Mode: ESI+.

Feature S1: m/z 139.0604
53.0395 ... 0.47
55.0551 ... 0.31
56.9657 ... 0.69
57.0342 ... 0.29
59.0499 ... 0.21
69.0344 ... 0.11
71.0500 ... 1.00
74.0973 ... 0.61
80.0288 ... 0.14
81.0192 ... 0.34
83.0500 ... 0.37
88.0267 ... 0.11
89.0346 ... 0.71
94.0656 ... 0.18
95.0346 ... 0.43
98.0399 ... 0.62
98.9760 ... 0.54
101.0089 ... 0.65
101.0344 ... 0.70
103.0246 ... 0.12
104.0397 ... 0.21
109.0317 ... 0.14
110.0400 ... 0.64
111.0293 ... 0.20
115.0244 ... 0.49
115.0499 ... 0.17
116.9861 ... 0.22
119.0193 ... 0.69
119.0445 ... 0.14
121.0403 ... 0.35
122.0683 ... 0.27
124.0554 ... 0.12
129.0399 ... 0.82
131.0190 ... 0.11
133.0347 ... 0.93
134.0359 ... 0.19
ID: Neutral losses: C2H4 to 111.0293. By mass alone: 59.0499 C3H7O+. CE 27.5.

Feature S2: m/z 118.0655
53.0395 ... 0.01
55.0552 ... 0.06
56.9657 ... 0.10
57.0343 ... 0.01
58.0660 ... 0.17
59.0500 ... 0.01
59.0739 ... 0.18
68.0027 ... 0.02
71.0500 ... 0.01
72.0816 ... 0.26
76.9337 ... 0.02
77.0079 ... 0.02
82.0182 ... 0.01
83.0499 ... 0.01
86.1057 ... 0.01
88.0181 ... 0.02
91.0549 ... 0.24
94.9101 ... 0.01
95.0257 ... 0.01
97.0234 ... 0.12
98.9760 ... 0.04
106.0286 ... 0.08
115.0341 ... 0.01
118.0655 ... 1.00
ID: The ion is C8H8N+. CE 27.5.

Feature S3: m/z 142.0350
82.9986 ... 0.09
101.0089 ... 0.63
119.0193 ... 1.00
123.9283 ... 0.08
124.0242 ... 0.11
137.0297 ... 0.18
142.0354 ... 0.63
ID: Reads as magnesium adduct ion (MgC4H8NO3+). (p = 0.95). CE 27.5.

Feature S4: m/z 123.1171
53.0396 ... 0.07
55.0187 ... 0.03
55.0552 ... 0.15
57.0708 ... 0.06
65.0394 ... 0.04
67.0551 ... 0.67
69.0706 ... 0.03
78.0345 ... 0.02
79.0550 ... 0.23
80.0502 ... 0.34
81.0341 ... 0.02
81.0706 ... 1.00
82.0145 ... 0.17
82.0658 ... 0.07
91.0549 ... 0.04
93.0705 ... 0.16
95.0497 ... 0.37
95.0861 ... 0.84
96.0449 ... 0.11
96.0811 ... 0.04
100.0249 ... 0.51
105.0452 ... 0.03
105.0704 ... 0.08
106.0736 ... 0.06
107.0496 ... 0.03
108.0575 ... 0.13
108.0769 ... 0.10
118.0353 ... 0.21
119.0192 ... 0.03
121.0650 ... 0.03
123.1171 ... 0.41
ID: Tentative composition C9H15+. This spectrum alone may not be enough to confirm it. (p = 0.84). CE 27.5.
Annotated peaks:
- m/z 53.0396 C4H5+ (C5H10 lost)
- m/z 55.0552 C4H7+ (C5H8 lost)
- m/z 57.0708 C4H9+ (C5H6 lost)
- m/z 67.0551 C5H7+ (C4H8 lost)
- m/z 79.0550 C6H7+ (C3H8 lost)
- m/z 81.0706 C6H9+ (C3H6 lost)
- m/z 93.0705 C7H9+ (C2H6 lost)
- m/z 95.0861 C7H11+ (C2H4 lost)
- m/z 123.1171 C9H15+ (precursor)

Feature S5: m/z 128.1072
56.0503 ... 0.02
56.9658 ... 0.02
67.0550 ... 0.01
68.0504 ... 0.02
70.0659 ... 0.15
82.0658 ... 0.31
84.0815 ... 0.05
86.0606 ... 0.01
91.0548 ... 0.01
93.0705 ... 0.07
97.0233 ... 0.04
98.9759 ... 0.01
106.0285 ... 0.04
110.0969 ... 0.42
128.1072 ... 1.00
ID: Likely formula C7H13NO ([M+H]+, ion C7H14NO+). (p = 0.78). CE 27.5.
Annotated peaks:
- m/z 56.0503 C3H6N+ (C4H8O lost)
- m/z 68.0504 C4H6N+ (C3H8O lost)
- m/z 70.0659 C4H8N+ (C3H6O lost)
- m/z 82.0658 C5H8N+ (C2H6O lost)
- m/z 84.0815 C5H10N+ (C2H4O lost)
- m/z 93.0705 C7H9+ (H2O + NH3 lost)
- m/z 110.0969 C7H12N+ (H2O lost)
- m/z 128.1072 C7H14NO+ (precursor)

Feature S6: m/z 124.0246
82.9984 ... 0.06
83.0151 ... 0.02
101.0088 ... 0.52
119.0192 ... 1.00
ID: Reads as magnesium adduct ion (MgC4H6NO2+). (p = 0.91). CE 27.5.

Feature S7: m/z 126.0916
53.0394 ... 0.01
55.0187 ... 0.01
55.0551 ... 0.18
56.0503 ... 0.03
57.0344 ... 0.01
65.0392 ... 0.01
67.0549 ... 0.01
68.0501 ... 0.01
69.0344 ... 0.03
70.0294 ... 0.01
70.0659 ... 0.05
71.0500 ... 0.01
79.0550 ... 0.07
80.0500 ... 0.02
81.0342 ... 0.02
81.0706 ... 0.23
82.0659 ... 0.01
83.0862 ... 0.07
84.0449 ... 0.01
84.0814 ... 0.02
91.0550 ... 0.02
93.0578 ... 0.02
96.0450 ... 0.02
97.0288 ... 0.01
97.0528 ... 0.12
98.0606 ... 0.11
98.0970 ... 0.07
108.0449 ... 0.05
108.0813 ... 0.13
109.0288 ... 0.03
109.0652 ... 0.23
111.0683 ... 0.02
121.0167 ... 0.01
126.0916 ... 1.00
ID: Likely formula C7H11NO ([M+H]+, ion C7H12NO+). (p = 0.85). CE 27.5.
Annotated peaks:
- m/z 53.0394 C4H5+ (C3H7NO lost)
- m/z 55.0551 C4H7+ (C3H5NO lost)
- m/z 56.0503 C3H6N+ (C4H6O lost)
- m/z 69.0344 C4H5O+ (C3H7N lost)
- m/z 70.0659 C4H8N+ (C3H4O lost)
- m/z 71.0500 C4H7O+ (C3H5N lost)
- m/z 79.0550 C6H7+ (CH5NO lost)
- m/z 80.0500 C5H6N+ (C2H6O lost)
- m/z 81.0342 C5H5O+ (C2H7N lost)
- m/z 81.0706 C6H9+ (CH3NO lost)
- m/z 83.0862 C6H11+ (HNCO lost)
- m/z 84.0449 C4H6NO+ (C3H6 lost)
- m/z 84.0814 C5H10N+ (C2H2O lost)
- m/z 91.0550 C7H7+ (H2O + NH3 lost)
- m/z 93.0578 C6H7N+•
- m/z 96.0450 C5H6NO+ (C2H6 lost)
- m/z 98.0606 C5H8NO+ (C2H4 lost)
- m/z 98.0970 C6H12N+ (CO lost)
- m/z 108.0813 C7H10N+ (H2O lost)
- m/z 109.0652 C7H9O+ (NH3 lost)
- m/z 126.0916 C7H12NO+ (precursor)
Possible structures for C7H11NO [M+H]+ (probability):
- 4-ethyl-3-methyl-1,2-dihydropyrrol-5-one, CCC1=C(C)CNC1=O (0.17)
- 4-propyl-1,2-dihydropyrrol-5-one, CCCC1=CCNC1=O (0.08)
- not listed (0.75)

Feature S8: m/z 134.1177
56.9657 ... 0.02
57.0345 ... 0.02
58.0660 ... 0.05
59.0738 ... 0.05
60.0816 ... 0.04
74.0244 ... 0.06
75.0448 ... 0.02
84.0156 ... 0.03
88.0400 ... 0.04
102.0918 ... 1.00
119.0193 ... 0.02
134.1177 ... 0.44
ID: Tentative composition C6H16NO2+. (p = 0.74). CE 27.5.
Annotated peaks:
- m/z 58.0660 C3H8N+ (C3H8O2 lost)
- m/z 102.0918 C5H12NO+ (CH4O lost)
- m/z 134.1177 C6H16NO2+ (precursor)

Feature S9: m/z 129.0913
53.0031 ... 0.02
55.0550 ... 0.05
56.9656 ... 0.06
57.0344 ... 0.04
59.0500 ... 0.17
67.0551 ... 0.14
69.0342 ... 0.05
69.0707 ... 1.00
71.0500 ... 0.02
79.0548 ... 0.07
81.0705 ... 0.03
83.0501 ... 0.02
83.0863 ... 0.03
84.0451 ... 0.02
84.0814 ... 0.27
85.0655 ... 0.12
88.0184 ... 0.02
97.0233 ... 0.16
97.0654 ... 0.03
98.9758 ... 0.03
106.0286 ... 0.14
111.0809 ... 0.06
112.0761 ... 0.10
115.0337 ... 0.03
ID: Neutral losses: C2H4O2 to 69.0707. By mass alone: 111.0809 C7H11O+, 85.0655 C5H9O+, 84.0814 C5H10N+. CE 27.5.

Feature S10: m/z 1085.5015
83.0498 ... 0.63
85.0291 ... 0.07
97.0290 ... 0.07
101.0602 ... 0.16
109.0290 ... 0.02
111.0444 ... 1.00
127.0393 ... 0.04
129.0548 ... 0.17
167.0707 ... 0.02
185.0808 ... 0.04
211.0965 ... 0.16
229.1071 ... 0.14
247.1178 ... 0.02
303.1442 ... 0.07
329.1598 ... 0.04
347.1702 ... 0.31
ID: By mass alone: 129.0548 C6H9O3+, 111.0444 C6H7O2+, 101.0602 C5H9O2+, 97.0290 C5H5O2+, 85.0291 C4H5O2+, 83.0498 C5H7O+. CE 27.5.

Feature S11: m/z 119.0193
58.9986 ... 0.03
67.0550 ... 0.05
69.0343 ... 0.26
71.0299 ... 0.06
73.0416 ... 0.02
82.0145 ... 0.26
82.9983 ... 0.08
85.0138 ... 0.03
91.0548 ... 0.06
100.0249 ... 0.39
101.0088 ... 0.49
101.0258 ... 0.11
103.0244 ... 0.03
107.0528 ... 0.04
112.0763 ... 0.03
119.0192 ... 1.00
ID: Reads as magnesium adduct ion (MgC2H7O4+). (p = 0.61). CE 27.5.

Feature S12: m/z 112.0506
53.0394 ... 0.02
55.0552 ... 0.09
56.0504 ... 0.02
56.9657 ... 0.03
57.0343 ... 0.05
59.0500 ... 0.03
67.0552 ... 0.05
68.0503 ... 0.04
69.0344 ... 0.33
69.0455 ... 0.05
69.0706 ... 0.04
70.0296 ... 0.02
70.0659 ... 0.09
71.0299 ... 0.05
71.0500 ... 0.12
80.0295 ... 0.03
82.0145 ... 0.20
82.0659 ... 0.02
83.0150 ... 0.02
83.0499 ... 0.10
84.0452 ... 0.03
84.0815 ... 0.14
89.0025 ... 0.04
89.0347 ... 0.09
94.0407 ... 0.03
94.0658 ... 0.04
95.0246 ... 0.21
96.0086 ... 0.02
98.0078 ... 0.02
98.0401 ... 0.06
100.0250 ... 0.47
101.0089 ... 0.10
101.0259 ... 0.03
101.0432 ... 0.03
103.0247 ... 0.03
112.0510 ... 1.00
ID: Tentative composition C4H6N3O+. This spectrum alone may not be enough to confirm it. CE 27.5.

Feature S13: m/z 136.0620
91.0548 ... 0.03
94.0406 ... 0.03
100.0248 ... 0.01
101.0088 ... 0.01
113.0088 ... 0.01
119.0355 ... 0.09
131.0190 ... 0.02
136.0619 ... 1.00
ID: Tentative composition C5H6N5+. This spectrum alone may not be enough to confirm it. (p = 0.80). CE 27.5.
Annotated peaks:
- m/z 94.0406 C4H4N3+ (CH2N2 lost)
- m/z 119.0355 C5H3N4+ (NH3 lost)
- m/z 136.0619 C5H6N5+ (precursor)

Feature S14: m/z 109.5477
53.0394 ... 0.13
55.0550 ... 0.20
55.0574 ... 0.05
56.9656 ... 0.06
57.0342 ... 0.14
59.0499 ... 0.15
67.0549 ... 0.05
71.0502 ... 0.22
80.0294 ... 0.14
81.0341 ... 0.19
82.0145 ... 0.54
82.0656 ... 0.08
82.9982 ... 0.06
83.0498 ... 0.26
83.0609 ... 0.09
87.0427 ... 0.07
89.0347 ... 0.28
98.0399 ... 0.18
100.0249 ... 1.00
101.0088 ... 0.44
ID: Unassigned. CE 27.5.

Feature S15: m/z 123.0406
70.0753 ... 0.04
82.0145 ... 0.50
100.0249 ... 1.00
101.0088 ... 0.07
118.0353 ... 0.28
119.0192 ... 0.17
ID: Reads as magnesium adduct ion (MgC4H7N2O+). (p = 0.82). CE 27.5.

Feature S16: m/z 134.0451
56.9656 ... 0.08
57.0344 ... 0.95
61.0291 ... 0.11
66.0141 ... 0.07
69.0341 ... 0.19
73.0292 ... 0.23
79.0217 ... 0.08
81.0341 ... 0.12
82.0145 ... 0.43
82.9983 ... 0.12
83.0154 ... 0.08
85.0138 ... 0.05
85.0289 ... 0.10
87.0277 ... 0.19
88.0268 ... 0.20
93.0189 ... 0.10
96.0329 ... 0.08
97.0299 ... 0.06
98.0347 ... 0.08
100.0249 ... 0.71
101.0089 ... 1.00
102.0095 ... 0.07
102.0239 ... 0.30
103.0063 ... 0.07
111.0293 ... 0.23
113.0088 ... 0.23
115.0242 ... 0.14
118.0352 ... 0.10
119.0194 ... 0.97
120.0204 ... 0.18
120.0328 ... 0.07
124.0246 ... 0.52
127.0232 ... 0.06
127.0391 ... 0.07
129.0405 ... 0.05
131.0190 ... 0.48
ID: By mass alone: 85.0289 C4H5O2+, 81.0341 C5H5O+, 69.0341 C4H5O+, 61.0291 C2H5O2+. CE 27.5.

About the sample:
Organism listed for the study: Calystegia hederacea
MS platform: Q Exactive
Project: Reference metabolome of Calystegia hederacea, several tissues, redundant spectra removed
